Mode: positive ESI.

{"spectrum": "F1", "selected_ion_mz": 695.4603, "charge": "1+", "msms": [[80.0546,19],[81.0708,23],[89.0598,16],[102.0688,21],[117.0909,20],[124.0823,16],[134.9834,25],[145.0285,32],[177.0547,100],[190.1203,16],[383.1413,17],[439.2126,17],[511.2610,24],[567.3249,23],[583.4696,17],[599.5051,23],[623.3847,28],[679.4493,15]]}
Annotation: Likely the lipid PA 34:2 (C37H69O8P, [M+Na]+). This scan alone may not settle the call. tR 6.5 min.

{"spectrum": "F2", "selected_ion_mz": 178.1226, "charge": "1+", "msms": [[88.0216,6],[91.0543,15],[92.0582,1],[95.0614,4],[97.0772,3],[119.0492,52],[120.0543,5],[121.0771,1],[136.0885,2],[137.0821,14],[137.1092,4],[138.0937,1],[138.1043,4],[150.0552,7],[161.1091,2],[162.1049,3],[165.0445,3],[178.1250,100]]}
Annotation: Formula candidates: C11H16NO+, score 0.38. Neutral losses: C3H9N to 119.0492. Small ions: 91.0543 C7H7+. tR 6.4 min.

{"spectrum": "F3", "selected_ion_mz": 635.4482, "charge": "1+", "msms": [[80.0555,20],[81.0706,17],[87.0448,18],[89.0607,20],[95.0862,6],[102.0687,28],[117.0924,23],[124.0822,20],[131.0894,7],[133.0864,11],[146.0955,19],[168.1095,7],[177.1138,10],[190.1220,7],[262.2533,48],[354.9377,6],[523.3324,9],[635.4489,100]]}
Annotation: Best ion formula, uncertain: C35H64NaO8+. This scan alone may not settle the call. tR 6.5 min.

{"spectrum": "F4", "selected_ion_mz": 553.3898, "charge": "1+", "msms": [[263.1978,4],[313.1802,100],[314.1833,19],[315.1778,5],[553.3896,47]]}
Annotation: Assigned ions: 313.1802 C15H30NaO3S+, 263.1978 C15H28NaO2+. Likely formula C30H58O5S ([M+Na]+, ion C30H58NaO5S+). tR 6.6 min.
Chance of each structure for C30H58O5S [M+Na]+: 0.37 Didodecyl 3,3'-sulphinylbispropionate, CCCCCCCCCCCCOC(=O)CC[S+]([O-])CCC(=O)OCCCCCCCCCCCC; 0.63 none of these

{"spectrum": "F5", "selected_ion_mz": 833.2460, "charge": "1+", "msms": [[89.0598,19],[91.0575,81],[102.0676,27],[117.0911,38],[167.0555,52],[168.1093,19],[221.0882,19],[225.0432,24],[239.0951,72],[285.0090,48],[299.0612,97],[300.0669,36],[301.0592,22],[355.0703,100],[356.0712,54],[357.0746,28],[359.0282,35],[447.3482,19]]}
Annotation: Reads as siloxane background ion. tR 6.4 min.

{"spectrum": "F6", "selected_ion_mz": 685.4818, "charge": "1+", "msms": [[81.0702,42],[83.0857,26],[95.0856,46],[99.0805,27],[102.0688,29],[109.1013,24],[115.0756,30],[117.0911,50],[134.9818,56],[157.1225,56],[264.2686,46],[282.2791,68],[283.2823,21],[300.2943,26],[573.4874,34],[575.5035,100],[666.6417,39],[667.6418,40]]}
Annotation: Likely CCC=CCC=CCC=CCCCCCCCC(=O)OC(COC(=O)CCCCCCCCCCCCCCC)COP(=O)(O)OC or a close isomer (C38H69O8P, [M+H]+). This scan alone may not settle the call. tR 6.5 min.
Chance of each structure for C38H69O8P [M+H]+: 0.43 CCC=CCC=CCC=CCCCCCCCC(=O)OC(COC(=O)CCCCCCCCCCCCCCC)COP(=O)(O)OC; 0.57 none of these

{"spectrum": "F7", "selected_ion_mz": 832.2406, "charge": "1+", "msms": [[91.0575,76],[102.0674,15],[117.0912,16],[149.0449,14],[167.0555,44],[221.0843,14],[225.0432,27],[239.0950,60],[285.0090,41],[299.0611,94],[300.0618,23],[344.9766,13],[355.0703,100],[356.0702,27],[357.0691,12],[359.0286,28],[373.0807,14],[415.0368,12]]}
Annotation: Reads as siloxane background ion. tR 6.5 min.

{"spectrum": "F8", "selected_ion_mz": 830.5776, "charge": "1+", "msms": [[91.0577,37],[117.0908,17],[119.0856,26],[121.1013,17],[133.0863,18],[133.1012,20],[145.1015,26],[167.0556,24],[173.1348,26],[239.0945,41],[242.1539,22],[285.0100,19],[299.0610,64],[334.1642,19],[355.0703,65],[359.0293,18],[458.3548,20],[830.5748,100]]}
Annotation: Small ions: 145.1015 C11H13+, 133.1012 C10H13+, 133.0863 C6H13O3+, 121.1013 C9H13+, 119.0856 C9H11+. tR 6.6 min.

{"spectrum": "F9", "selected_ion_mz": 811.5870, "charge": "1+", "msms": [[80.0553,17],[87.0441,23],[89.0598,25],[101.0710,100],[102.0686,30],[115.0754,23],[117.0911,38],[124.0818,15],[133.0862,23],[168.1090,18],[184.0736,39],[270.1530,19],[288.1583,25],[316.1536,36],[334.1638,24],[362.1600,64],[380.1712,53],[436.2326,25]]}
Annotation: Small ions: 133.0862 C6H13O3+, 101.0710 C4H9N2O+, 89.0598 C4H9O2+, 87.0441 C4H7O2+. tR 6.4 min.

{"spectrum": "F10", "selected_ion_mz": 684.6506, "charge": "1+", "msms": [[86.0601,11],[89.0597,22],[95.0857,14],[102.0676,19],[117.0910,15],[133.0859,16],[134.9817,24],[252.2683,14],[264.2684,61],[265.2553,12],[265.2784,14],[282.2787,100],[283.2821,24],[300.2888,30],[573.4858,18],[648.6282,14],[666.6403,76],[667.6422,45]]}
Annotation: Assigned ions: 666.6403 C42H84NO4+, 300.2888 C18H38NO2+, 282.2787 C18H36NO+, 264.2684 C18H34N+. Likely formula C42H85NO5 ([M+H]+, ion C42H86NO5+). tR 6.5 min.

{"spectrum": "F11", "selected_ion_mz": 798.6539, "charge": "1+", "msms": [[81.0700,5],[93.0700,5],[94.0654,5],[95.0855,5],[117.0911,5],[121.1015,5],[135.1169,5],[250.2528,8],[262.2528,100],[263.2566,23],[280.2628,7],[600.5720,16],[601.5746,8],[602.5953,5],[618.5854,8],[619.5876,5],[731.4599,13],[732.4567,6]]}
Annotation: Small ions: 121.1015 C9H13+, 95.0855 C7H11+, 94.0654 C6H8N+, 93.0700 C7H9+, 81.0700 C6H9+. tR 6.6 min.

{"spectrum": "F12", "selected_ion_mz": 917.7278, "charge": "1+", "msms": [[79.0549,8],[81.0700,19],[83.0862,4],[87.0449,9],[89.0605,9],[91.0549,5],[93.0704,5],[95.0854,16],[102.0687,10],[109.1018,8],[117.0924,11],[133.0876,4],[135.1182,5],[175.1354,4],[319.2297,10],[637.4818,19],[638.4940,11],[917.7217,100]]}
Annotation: Small ions: 109.1018 C8H13+, 95.0854 C7H11+, 93.0704 C7H9+, 91.0549 C7H7+, 89.0605 C4H9O2+, 87.0449 C4H7O2+, 81.0700 C6H9+, 79.0549 C6H7+. tR 6.7 min.

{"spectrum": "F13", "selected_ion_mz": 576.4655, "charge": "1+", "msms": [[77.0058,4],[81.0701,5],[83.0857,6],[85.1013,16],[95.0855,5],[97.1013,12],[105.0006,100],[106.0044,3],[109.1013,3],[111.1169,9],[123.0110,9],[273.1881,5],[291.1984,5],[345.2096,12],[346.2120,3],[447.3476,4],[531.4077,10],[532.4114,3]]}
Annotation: Assigned ions: 105.0006 C3H5O2S+, 97.1013 C7H13+, 85.1013 C6H13+. Likely formula C32H62O5S ([M+NH4]+, ion C32H66NO5S+). Likely class: Carboxylic acids and derivatives. tR 6.6 min.
Chance of each structure for C32H62O5S [M+NH4]+: 0.19 CCCCCCCCCCCCCCOC(=O)CCS(=O)CCC(=O)OCCCCCCCCCCCC (in silico); 0.81 none of these

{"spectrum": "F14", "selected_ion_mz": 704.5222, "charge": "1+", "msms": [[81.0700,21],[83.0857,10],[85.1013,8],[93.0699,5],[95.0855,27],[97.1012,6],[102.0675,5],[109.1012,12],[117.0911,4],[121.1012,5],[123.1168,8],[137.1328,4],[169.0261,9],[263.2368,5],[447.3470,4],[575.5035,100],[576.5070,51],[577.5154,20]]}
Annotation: Fragment formulas: 575.5035 C37H67O4+, 95.0855 C7H11+, 81.0700 C6H9+. Likely formula C38H71O8P ([M+NH4]+, ion C38H75NO8P+). Likely class: Glycerophospholipids. tR 6.5 min.
Chance of each structure for C38H71O8P [M+NH4]+: 0.30 CCCCCC=CCC=CCCCCCCCC(=O)OC(COC(=O)CCCCCCCCCCCCCCC)COP(=O)(O)OC; 0.04 CCCCCC=CCC=CCCCCCCCC(=O)OCC(COP(=O)(O)OC)OC(=O)CCCCCCCCCCCCCCC (in silico); 0.66 none of these

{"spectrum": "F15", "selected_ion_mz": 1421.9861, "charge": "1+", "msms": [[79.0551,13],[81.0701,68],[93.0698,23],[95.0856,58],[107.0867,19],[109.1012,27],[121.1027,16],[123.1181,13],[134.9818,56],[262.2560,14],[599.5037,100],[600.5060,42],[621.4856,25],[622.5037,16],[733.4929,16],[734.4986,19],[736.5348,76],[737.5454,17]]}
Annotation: Best ion formula, uncertain: C80H143O16P2+. Another ion of the same compound would help confirm this. Some main peaks are unassigned, so the spectrum may be mixed. tR 6.4 min.

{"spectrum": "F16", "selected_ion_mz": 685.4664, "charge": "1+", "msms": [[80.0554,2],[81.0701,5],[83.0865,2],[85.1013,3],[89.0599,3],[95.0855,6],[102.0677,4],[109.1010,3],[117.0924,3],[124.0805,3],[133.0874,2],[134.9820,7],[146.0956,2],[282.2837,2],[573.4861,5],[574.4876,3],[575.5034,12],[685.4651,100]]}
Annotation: Best ion formula, uncertain: C41H65O8+. Another ion of the same compound would help confirm this. tR 6.4 min.

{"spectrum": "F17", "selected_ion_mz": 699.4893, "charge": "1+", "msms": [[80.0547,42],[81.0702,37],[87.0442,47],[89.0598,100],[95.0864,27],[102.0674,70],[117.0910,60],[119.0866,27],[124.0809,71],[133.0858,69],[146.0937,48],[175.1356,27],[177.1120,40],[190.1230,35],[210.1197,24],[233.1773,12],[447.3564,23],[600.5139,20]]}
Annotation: Small ions: 95.0864 C7H11+, 89.0598 C4H9O2+, 87.0442 C4H7O2+, 81.0702 C6H9+. tR 6.6 min.

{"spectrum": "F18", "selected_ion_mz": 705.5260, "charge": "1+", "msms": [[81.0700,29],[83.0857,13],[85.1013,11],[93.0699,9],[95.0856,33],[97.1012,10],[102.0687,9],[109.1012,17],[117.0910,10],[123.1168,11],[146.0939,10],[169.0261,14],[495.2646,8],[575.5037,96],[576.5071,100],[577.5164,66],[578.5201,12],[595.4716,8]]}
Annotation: Composition C38H75NO8P+; not identified further. Likely class: Glycerophospholipids. The selected precursor is its M+1 isotope peak. tR 6.6 min.

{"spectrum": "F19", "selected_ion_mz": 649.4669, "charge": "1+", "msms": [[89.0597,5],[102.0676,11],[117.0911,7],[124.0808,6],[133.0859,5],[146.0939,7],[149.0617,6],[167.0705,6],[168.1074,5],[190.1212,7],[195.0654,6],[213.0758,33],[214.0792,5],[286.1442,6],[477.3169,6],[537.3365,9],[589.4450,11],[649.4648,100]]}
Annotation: Likely formula C36H66O8 ([M+Na]+, ion C36H66NaO8+). Likely class: Carboxylic acids and derivatives. This scan alone may not settle the call. tR 6.7 min.

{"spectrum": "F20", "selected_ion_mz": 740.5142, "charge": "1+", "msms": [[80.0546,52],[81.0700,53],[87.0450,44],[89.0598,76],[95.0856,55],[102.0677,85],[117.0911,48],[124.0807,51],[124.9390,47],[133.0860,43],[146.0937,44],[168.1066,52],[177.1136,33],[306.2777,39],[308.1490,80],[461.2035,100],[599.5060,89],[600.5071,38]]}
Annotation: Small ions: 95.0856 C7H11+, 89.0598 C4H9O2+, 87.0450 C4H7O2+, 81.0700 C6H9+. tR 6.6 min.

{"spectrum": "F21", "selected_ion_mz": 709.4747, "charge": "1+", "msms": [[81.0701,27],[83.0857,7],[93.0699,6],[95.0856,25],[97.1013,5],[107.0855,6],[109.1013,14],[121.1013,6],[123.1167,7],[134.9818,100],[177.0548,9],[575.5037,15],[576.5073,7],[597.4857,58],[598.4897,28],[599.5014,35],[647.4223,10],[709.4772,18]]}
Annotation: Assigned ions: 599.5014 C37H68NaO4+, 134.9818 CH5NaO4P+. [M+Na]+ of C38H71O8P; a weak lead is CCCCCC=CCC=CCCCCCCCCCC(=O)OC(COC(=O)CCCCCCCCCCCCC)COP(=O)(O)OC or something close to it. Likely class: Glycerophospholipids. tR 6.4 min.
Chance of each structure for C38H71O8P [M+Na]+: 0.21 CCCCCC=CCC=CCCCCCCCC(=O)OC(COC(=O)CCCCCCCCCCCCCCC)COP(=O)(O)OC; 0.04 CCCC=CCC=CCCCCCCCC(=O)OC(COC(=O)CCCCCCCCCCCCCCCCC)COP(=O)(O)OC; 0.03 CCCCCC=CCC=CCCCCCCCCCC(=O)OC(COC(=O)CCCCCCCCCCCCC)COP(=O)(O)OC; 0.03 CCCCCCC=CCC=CCCCCCCCC(=O)OC(COC(=O)CCCCCCCCCCCCCC)COP(=O)(O)OC; 0.69 none of these

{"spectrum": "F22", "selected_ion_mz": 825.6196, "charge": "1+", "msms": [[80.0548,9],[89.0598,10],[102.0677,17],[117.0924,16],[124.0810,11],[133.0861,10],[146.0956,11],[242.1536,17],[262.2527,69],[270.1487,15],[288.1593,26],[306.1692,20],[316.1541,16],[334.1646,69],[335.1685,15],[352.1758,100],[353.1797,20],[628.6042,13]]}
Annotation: Small ions: 146.0956 C10H12N+, 89.0598 C4H9O2+. tR 6.6 min.

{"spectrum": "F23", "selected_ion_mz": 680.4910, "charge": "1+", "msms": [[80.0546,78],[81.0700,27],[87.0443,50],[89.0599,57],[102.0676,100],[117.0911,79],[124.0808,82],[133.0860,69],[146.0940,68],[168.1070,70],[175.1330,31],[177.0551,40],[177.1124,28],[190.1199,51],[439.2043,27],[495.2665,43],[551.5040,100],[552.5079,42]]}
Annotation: Small ions: 89.0599 C4H9O2+, 87.0443 C4H7O2+, 81.0700 C6H9+. tR 6.4 min.

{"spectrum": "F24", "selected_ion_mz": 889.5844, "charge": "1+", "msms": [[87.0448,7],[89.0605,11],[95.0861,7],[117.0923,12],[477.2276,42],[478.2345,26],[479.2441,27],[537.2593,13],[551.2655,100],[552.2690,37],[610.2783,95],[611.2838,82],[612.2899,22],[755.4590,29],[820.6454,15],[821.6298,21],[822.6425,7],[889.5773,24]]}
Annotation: Small ions: 95.0861 C7H11+, 89.0605 C4H9O2+, 87.0448 C4H7O2+. tR 6.6 min.

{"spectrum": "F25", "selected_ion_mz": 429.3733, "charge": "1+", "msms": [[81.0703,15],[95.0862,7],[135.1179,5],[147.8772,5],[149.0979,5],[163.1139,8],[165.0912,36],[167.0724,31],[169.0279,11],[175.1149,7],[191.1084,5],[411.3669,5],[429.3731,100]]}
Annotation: Fragments: 165.0912 C10H13O2+, 95.0862 C7H11+, 81.0703 C6H9+. Composition C29H49O2+; not identified further. tR 6.4 min.

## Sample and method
Organism or sample type: Zea mays
Instrument: Q-Exactive
Preparation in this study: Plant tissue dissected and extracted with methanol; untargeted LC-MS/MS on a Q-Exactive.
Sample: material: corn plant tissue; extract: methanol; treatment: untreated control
Project: Corn-Bacillus Interaction V
MassIVE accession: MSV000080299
